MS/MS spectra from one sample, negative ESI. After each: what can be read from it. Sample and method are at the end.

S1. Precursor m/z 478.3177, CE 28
strong (>30%): 336.2545 [C20H34NO3-] 434.3275 [C26H44NO4- loss of CO2]
medium (5-30%): 435.3309
Result: Best ion formula, uncertain: C27H44NO6-. Estimated probability 0.51.
Ranked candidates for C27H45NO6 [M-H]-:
  CC1(C)CCC2C3(C)COC(C4CCCC4)OC3CCC2(C)C1CCN(CC(=O)O)CC(=O)O: 10%
  other: 90%

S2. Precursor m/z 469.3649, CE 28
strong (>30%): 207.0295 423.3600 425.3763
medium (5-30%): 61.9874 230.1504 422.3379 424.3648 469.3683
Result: Losses from the precursor: CO2 to 425.3763, CH2O2 to 423.3600.

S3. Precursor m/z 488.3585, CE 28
strong (>30%): 61.9875 71.0129 [C3H3O2-] 283.1107 326.3065 [C20H40NO2-]
medium (5-30%): 324.2915 [C20H38NO2-] 327.3094
Result: Best ion formula, uncertain: C26H50NO7-. Estimated probability 0.84.
